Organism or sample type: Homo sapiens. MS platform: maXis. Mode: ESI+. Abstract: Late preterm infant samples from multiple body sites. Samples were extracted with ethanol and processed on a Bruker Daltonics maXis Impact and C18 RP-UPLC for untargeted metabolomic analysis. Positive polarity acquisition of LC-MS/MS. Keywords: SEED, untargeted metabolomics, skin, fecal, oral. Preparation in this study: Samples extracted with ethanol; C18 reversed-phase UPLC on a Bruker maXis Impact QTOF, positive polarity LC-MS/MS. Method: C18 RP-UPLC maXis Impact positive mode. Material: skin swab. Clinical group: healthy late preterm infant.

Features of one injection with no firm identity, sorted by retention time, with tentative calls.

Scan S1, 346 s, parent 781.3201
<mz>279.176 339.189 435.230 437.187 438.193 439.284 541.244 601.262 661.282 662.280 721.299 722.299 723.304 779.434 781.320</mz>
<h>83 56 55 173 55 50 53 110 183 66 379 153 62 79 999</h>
<annotation>"C20H23O+" "" "" "C15H33O14+" "" "" "" "C30H42NaO11+" "" "" "C34H50NaO15+ (loss of C2H4O2)" "" "" "" "C36H54NaO17+ precursor"</annotation>
What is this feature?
Ion C36H54NaO17+, likely [M+Na]+ of C36H54O17; structure open. A better scan would help confirm this.

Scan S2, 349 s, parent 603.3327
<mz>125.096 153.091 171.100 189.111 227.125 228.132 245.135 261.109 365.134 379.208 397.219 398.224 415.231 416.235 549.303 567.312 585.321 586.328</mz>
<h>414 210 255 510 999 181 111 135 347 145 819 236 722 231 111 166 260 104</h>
<annotation>"C8H13O+" "C9H13O2+" "" "C9H17O4+" "" "" "C19H17+" "" "" "C21H31O6+" "C21H33O7+" "" "C21H35O8+" "" "C30H45O9+ (loss of 3 H2O)" "C30H47O10+ (loss of 2 H2O)" "C30H49O11+ (loss of H2O)" ""</annotation>
Which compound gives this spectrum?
Best ion formula, uncertain: C30H51O12+. Another ion of the same compound would help confirm this.

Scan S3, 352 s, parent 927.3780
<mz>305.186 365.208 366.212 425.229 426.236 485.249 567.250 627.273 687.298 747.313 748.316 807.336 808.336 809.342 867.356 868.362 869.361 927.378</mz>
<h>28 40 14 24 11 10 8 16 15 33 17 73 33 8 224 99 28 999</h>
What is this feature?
Mass differences fit C2H4O2 to 867.356, C6H12O6 to 747.313.

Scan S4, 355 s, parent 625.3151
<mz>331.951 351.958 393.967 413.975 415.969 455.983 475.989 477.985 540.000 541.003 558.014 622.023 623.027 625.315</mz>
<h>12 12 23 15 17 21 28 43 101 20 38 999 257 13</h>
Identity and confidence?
Best ion formula, uncertain: C30H50NaO12+. A better scan would help confirm this. Some main peaks are unassigned, so the spectrum may be mixed.

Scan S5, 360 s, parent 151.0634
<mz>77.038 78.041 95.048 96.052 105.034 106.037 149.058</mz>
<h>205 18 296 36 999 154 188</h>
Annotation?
Ion C6H7N4O+, likely [M+H]+ of C6H6N4O; structure open. A better scan would help confirm this.

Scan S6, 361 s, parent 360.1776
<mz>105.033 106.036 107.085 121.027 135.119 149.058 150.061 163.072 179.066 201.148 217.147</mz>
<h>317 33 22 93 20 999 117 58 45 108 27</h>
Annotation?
Ion formula C20H26NO5+; adduct and structure open. A better scan would help confirm this. Some main peaks are unassigned, so the spectrum may be mixed.

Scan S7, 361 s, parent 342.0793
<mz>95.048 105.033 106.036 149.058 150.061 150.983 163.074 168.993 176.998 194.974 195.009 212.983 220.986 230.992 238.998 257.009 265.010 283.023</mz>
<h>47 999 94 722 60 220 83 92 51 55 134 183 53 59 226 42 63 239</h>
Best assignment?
No confident match or formula.

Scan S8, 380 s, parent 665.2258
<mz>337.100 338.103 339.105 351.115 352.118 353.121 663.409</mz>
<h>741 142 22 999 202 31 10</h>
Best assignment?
Candidate ion formulas, none certain: C28H41O18+ (97% of fragment height); C35H37O13+ (97% of fragment height).

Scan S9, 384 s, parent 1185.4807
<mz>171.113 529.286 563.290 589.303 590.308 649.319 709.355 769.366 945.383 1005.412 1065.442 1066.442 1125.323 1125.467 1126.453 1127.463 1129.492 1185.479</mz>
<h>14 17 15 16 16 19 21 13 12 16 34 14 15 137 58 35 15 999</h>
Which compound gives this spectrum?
Mass differences fit C2H4O2 to 1125.467, C6H12O6 to 1005.412.

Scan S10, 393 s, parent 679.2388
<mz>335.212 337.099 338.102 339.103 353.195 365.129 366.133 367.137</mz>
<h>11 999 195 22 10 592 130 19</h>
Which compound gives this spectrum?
Candidate ion formulas, none certain: C36H39O13+ (97% of fragment height).

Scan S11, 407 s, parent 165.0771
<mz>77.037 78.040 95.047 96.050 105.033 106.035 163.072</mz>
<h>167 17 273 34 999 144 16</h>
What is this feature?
Candidate ion formulas, none certain: C7H9N4O+ (55% of fragment height).

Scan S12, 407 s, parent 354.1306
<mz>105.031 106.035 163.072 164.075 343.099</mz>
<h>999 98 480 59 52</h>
<annotation>"C5H6NaO+" "" "C8H12NaO2+" "" ""</annotation>
What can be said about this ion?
Best ion formula, uncertain: C18H21NNaO5+. Another ion of the same compound would help confirm this.

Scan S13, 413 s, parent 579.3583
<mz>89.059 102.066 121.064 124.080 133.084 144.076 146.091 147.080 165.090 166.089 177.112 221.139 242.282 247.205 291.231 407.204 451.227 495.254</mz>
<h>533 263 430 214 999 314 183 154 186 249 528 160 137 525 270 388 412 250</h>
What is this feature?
Low-mass fragments fit 146.091 C5H12N3O2+, 89.059 C4H9O2+. Possible markers: 89.059 (polyethylene glycol unit).

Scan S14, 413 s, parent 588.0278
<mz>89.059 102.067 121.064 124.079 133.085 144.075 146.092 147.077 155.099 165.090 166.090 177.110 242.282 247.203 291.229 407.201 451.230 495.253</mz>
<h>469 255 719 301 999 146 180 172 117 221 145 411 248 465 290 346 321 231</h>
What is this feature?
Low-mass fragments fit 144.075 C5H10N3O2+, 89.059 C4H9O2+. Possible markers: 89.059 (polyethylene glycol unit).

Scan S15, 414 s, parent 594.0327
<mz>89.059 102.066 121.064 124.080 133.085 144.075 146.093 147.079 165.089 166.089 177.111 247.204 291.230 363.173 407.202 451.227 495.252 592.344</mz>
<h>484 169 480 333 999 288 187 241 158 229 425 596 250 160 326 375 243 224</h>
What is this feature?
Low-mass fragments fit 89.059 C4H9O2+. Possible markers: 89.059 (polyethylene glycol unit).

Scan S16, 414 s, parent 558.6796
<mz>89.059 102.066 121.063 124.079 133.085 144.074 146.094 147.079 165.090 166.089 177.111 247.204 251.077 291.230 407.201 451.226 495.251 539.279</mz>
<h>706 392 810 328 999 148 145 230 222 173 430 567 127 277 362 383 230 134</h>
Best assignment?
Low-mass fragments fit 89.059 C4H9O2+. Possible markers: 89.059 (polyethylene glycol unit).

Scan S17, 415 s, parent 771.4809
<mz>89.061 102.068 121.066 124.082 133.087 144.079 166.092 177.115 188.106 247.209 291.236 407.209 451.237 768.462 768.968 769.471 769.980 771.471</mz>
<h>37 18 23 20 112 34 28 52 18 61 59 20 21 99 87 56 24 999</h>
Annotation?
Low-mass fragments fit 89.061 C4H9O2+. Possible markers: 89.061 (polyethylene glycol unit).

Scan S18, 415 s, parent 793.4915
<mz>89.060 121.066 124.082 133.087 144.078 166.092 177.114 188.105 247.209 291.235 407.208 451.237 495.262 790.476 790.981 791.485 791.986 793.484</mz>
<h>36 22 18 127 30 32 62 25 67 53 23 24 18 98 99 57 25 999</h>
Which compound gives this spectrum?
Low-mass fragments fit 89.060 C4H9O2+. Possible markers: 89.060 (polyethylene glycol unit).

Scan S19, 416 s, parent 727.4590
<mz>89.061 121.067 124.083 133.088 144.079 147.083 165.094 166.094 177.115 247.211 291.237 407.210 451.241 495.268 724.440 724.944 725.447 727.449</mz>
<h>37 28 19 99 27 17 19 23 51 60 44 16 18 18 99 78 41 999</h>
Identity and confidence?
Best ion formula, uncertain: C37H68NaO12+. Another ion of the same compound would help confirm this.

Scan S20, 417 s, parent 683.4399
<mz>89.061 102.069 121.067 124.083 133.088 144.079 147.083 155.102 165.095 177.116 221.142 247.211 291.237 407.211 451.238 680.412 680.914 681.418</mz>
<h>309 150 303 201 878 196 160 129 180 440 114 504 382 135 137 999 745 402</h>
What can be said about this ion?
Best ion formula, uncertain: C35H64NaO11+. A better scan would help confirm this.

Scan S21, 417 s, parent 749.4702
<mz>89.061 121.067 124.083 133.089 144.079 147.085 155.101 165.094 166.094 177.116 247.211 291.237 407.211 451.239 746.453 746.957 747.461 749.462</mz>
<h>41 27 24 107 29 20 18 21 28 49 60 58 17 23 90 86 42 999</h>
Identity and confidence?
Low-mass fragments fit 89.061 C4H9O2+. Possible markers: 89.061 (polyethylene glycol unit).

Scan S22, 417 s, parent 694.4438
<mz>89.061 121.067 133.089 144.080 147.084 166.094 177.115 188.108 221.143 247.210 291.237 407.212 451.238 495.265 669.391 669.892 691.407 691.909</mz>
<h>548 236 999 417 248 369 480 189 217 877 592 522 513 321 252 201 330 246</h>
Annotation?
Low-mass fragments fit 89.061 C4H9O2+. Possible markers: 89.061 (polyethylene glycol unit).

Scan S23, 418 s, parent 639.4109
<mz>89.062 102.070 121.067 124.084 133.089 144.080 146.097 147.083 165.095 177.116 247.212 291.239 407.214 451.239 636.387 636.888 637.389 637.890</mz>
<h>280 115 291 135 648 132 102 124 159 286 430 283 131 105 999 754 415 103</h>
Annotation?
Best ion formula, uncertain: C33H60NaO10+. A better scan would help confirm this.

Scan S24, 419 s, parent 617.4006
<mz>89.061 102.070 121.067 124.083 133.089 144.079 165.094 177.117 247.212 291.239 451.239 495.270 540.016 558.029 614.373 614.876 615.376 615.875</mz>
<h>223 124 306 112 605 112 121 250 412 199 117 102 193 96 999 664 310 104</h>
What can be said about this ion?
Low-mass fragments fit 89.061 C4H9O2+. Possible markers: 89.061 (polyethylene glycol unit).

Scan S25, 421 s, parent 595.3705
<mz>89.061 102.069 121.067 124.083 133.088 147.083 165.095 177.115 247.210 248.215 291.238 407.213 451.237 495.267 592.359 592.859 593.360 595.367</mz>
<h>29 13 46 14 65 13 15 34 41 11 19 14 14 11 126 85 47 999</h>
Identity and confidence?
Low-mass fragments fit 89.061 C4H9O2+. Possible markers: 89.061 (polyethylene glycol unit).
